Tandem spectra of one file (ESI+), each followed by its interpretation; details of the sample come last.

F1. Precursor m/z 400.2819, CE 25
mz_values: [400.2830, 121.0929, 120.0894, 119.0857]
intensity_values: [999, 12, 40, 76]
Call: Likely formula C20H43NO4 ([M+K]+, ion C20H43KNO4+). Another ion of the same compound would help confirm this. Eluted at 1.0 min.
Annotated peaks: 400.2830 precursor; 119.0857 C9H11+

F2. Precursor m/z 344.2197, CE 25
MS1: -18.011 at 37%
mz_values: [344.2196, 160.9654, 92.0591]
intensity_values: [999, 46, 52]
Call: Ion formula probably C16H35KNO4+. Another ion of the same compound would help confirm this. Eluted at 0.9 min.

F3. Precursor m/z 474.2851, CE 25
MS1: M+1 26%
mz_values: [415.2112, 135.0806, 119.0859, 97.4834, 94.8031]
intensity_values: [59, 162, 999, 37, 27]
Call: Ion formula C27H40NO6+; adduct and structure open. Eluted at 1.3 min.
Annotated peaks: 135.0806 C9H11O+; 119.0859 C9H11+

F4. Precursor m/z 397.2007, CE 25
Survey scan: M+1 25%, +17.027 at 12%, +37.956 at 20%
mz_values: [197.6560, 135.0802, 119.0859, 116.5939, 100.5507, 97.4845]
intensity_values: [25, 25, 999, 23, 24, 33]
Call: Ion formula C24H29O5+; adduct and structure open. Eluted at 1.2 min.
Candidates for C24H30O6 [M+H-H2O]+, with the chance of each: 0.21 Dimethyldibenzylidene sorbitol, Cc1ccc(C2OC3COC(c4ccc(C)c(C)c4)OC3C(C(O)CO)O2)cc1C; 0.07 Cc1ccc(C)c(C2OC3COC(c4cc(C)ccc4C)OC3C(C(O)CO)O2)c1; 0.72 something else
Annotated peaks: 119.0859 C9H11+

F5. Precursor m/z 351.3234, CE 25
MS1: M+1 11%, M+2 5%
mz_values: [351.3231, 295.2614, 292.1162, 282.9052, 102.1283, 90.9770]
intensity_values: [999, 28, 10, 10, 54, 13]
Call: Losses from the precursor: C4H8 to 295.2614. Low-mass fragments fit 102.1283 C6H16N+. No formula scored well. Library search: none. Eluted at 2.3 min.

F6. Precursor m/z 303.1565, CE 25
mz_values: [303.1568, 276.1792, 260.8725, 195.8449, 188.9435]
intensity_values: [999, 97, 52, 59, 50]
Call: Ion formula probably C16H24NaO4+. Eluted at 0.9 min.

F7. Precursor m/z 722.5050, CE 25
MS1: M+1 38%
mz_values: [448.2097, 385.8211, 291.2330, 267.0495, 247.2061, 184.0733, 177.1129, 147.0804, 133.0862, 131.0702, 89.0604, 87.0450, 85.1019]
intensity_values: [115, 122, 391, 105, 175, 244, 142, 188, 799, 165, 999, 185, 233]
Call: [M+NH4]+ of C37H68O12; a weak lead is CCCCCCCCCc1ccc(OCCOCCOCCOCCOCCOCCOCCOCCOCCOCCOCCO)cc1 or something close to it. Class: Phenol ethers. Eluted at 1.4 min.
Candidates for C37H68O12 [M+NH4]+, with the chance of each: 0.37 CCCCCCCCCc1ccc(OCCOCCOCCOCCOCCOCCOCCOCCOCCOCCOCCO)cc1; 0.11 CCCCCCC(C)(C)c1ccc(OCCOCCOCCOCCOCCOCCOCCOCCOCCOCCOCCO)cc1; 0.06 CCC(C)CCC(CC)c1ccc(OCCOCCOCCOCCOCCOCCOCCOCCOCCOCCOCCO)cc1; 0.46 something else
Annotated peaks: 291.2330 C19H31O2+; 247.2061 C17H27O+; 184.0733 C9H12O4+•; 177.1129 C8H17O4+; 147.0804 C10H11O+; 133.0862 C6H13O3+; 131.0702 C6H11O3+; 89.0604 C4H9O2+; 87.0450 C4H7O2+; 85.1019 C6H13+

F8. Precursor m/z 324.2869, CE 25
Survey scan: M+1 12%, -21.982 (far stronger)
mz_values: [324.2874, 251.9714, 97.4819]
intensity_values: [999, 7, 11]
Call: Ion formula C18H39NNaO2+; adduct and structure open. Another ion of the same compound would help confirm this. Eluted at 1.3 min.

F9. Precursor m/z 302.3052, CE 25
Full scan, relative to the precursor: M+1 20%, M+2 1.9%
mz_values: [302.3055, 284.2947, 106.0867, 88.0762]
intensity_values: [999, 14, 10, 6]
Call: Ion formula C18H40NO2+; adduct and structure open. Eluted at 1.3 min.

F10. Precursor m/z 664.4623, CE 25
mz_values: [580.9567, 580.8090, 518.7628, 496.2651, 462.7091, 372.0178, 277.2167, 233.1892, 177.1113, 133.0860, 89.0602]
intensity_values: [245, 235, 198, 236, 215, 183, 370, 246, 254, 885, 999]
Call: Likely formula C34H62O11 ([M+NH4]+, ion C34H66NO11+). Eluted at 1.3 min.
Candidates for C34H62O11 [M+NH4]+, with the chance of each: 0.09 CCCCCCCCc1ccc(OCCOCCOCCOCCOCCOCCOCCOCCOCCOCCO)cc1; 0.04 Oxtoxynol-10, CC(C)(C)CC(C)(C)c1ccc(OCCOCCOCCOCCOCCOCCOCCOCCOCCOCCO)cc1; 0.04 CC(C)(C)c1ccc(OCCOCCOCCOCCOCCOCCOCCOCCOCCOCCO)c(C(C)(C)C)c1; 0.83 something else
Annotated peaks: 277.2167 C18H29O2+; 133.0860 C6H13O3+; 89.0602 C4H9O2+

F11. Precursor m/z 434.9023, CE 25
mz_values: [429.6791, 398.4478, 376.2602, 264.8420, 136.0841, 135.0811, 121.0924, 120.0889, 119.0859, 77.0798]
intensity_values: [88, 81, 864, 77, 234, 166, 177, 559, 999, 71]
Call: Low-mass fragments fit 135.0811 C9H11O+, 119.0859 C9H11+. No formula scored well. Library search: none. Eluted at 1.0 min.

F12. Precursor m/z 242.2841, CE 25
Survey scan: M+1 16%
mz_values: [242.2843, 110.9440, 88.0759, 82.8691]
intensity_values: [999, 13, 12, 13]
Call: Ion formula C16H36N+; adduct and structure open. Eluted at 1.5 min.

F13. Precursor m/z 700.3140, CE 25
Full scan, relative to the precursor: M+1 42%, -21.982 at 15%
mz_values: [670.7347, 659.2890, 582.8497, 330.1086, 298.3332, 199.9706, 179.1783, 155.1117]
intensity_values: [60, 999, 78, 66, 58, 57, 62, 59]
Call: No formula scored well. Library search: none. Eluted at 2.0 min.

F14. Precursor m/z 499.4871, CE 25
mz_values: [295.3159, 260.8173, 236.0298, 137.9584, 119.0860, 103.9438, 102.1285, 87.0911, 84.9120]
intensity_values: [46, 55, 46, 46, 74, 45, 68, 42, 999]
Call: Low-mass fragments fit 119.0860 C9H11+, 102.1285 C6H16N+. No formula scored well. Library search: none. Eluted at 1.1 min.

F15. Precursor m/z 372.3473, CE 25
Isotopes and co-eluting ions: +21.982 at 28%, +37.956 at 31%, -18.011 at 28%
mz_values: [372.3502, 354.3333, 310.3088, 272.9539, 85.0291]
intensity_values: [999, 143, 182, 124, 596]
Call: Ion formula probably C22H46NO3+. Eluted at 1.4 min.
Annotated peaks: 372.3502 precursor; 85.0291 C4H5O2+

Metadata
Source: Homo sapiens
Instrument: Thermo Q Exactive Orbitrap
Run details: blank or medium control
Material: renal cancer cells
Strain: RCC4
Genotype: control shRNA (shNC)
Method: positive ion mode
Extract: methanol-chloroform lipid extraction
Medium: DMEM with 10% fetal bovine serum
Data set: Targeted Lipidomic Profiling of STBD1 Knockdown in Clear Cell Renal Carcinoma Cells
